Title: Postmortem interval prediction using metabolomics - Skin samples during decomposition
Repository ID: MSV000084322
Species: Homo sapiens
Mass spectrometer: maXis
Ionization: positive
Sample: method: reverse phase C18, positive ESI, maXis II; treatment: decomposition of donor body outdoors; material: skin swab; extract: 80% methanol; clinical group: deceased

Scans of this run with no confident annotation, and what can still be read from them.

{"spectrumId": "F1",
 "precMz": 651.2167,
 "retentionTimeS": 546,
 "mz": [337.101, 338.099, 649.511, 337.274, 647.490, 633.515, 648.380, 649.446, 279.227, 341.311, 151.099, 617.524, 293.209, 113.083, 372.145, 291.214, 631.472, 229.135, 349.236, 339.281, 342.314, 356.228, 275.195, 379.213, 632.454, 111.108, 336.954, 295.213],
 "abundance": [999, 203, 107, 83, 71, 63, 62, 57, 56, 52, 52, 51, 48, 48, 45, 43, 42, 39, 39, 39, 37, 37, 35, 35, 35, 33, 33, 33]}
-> The ion is C36H36NaO10+. A better scan would help confirm this.

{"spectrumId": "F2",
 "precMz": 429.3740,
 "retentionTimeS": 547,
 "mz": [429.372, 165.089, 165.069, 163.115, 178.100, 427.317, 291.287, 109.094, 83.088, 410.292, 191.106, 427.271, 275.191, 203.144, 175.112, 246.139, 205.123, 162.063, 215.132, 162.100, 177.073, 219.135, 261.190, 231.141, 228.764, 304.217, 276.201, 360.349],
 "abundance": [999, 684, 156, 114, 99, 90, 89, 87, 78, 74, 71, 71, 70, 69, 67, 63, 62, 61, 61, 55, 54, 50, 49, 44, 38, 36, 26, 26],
 "ion": ["C29H49O2+ (precursor)", "C10H13O2+", "", "", "", "", "", "", "", "", "C12H15O2+", "", "", "C14H19O+", "C12H15O+", "", "C13H17O2+", "", "", "", "", "", "", "", "", "", "", ""]}
-> Ion formula probably C29H49O2+. A better scan would help confirm this.

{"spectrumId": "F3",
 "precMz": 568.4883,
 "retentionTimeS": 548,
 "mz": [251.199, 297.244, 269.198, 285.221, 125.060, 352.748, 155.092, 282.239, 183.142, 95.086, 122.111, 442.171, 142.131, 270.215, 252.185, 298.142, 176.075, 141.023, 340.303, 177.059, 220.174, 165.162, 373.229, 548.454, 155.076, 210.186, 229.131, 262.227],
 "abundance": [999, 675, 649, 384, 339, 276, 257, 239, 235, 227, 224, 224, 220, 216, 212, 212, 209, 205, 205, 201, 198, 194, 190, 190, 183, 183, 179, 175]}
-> Ion formula probably C34H66NO5+. A better scan would help confirm this.

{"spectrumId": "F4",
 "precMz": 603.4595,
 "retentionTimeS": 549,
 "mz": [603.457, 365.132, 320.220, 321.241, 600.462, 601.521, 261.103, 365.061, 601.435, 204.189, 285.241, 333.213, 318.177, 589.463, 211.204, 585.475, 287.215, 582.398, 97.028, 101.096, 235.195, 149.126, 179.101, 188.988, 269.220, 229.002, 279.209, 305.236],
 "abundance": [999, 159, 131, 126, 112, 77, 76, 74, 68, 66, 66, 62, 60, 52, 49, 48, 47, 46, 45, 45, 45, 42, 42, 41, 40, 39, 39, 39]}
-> Ion formula probably C35H64NaO6+. Another ion of the same compound would help confirm this.

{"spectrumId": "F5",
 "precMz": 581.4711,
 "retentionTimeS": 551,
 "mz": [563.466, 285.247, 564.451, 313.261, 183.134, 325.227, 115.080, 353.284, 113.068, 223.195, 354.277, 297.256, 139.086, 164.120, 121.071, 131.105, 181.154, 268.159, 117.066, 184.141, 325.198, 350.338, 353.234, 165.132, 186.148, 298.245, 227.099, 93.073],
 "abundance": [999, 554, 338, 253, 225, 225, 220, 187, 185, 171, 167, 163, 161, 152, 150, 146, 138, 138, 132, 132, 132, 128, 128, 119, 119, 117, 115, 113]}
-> Ion formula probably C35H65O6+. A better scan would help confirm this. Much of the strong signal is not assigned to this ion.

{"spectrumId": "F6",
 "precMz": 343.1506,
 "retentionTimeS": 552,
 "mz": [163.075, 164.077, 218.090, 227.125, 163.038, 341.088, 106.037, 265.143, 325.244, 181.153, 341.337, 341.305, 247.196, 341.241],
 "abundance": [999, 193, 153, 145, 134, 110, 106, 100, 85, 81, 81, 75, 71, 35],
 "ion": ["C10H11O2+", "", "", "", "C9H7O3+", "", "", "", "", "", "", "", "", ""]}
-> [M+H]+ of C20H22O5; a weak lead is Di(propylene glycol) dibenzoate, CC(COCC(C)OC(=O)c1ccccc1)OC(=O)c1ccccc1 or something close to it. A better scan would help confirm this.
Candidates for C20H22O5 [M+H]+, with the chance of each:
Di(propylene glycol) dibenzoate, CC(COCC(C)OC(=O)c1ccccc1)OC(=O)c1ccccc1 (0.38)
2-(2-benzoyloxypropoxy)propyl benzoate, CC(COC(=O)c1ccccc1)OCC(C)OC(=O)c1ccccc1 (0.19)
3-(3-benzoyloxypropoxy)propyl benzoate, O=C(OCCCOCCCOC(=O)c1ccccc1)c1ccccc1 (0.08)
3-(2-benzoyloxypropoxy)propyl benzoate, CC(COCCCOC(=O)c1ccccc1)OC(=O)c1ccccc1 (0.03)
something else (0.32)

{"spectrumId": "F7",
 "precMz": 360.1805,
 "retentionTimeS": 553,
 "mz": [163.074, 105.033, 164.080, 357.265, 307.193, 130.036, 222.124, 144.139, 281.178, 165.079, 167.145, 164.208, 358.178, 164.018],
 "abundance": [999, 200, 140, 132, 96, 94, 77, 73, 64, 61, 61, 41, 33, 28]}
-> The ion is C20H26NO5+. A better scan would help confirm this. Much of the strong signal is not assigned to this ion.

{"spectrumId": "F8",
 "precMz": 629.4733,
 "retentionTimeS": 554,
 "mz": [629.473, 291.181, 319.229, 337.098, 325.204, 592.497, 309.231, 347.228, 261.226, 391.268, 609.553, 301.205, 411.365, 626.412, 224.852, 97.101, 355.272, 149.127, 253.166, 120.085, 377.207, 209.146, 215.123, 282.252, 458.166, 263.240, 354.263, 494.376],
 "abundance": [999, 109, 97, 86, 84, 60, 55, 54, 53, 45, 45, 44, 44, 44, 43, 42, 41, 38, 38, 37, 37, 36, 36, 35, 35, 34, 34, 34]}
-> Ion formula probably C37H66NaO6+. Another ion of the same compound would help confirm this.

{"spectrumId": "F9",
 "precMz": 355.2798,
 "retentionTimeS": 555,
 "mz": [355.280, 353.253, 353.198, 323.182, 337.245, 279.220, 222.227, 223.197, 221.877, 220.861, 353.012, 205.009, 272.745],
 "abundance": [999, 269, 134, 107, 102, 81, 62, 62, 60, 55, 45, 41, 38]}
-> Ion formula probably C21H39O4+. A better scan would help confirm this.

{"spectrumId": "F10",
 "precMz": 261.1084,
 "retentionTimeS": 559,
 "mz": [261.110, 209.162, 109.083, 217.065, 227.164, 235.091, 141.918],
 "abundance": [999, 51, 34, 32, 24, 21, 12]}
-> Ion formula probably C13H18NaO4+. Another ion of the same compound would help confirm this.

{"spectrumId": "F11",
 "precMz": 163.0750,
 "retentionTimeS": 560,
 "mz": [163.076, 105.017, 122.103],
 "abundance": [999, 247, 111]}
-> Ion formula probably C10H11O2+. Possibly formed in the source.

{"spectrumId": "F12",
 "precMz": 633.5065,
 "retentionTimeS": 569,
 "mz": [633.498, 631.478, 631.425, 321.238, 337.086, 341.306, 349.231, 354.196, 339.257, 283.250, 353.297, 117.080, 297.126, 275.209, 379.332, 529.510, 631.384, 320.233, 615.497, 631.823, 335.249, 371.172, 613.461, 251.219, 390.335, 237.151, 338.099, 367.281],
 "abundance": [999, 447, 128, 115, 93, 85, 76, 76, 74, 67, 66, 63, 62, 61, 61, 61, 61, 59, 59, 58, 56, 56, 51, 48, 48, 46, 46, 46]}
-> Ion formula probably C34H69N2O8+. A better scan would help confirm this.

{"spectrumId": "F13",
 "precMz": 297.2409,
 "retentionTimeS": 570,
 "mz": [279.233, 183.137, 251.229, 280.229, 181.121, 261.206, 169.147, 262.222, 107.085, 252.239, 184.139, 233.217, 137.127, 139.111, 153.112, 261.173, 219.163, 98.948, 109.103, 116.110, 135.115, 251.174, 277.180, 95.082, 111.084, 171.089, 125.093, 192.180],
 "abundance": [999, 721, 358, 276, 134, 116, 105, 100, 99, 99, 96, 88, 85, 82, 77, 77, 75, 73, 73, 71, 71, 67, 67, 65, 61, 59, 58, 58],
 "ion": ["C18H31O2+ loss of H2O", "C11H19O2+", "", "", "C11H17O2+", "", "", "", "C8H11+", "", "", "", "", "C9H15O+", "", "", "", "", "C8H13+", "", "", "", "", "", "", "", "", ""]}
-> Ion formula probably C18H33O3+.

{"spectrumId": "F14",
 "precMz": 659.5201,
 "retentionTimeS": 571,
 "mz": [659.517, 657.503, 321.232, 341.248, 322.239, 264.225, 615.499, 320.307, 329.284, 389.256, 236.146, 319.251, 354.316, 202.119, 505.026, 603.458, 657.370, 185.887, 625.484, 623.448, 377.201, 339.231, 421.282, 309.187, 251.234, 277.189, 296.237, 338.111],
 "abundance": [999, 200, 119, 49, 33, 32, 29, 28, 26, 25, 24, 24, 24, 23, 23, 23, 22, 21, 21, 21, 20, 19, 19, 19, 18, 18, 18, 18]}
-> The ion is C39H72NaO6+. A better scan would help confirm this.

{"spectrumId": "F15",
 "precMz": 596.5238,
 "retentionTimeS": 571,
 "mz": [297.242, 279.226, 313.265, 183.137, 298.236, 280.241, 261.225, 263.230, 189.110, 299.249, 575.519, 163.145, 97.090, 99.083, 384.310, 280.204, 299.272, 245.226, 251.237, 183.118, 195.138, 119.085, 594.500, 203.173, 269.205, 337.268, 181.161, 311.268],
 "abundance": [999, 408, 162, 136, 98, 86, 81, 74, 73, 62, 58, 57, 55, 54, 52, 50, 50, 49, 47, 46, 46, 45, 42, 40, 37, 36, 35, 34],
 "ion": ["C18H33O3+", "", "", "C11H19O2+", "C17H32NO3+", "", "", "", "C9H17O4+", "", "", "", "", "", "C22H42NO4+", "", "C22H35+", "C18H29+", "C17H31O+", "C14H15+", "C12H19O2+", "C9H11+", "", "", "", "", "", ""]}
-> Ion formula probably C36H70NO5+.
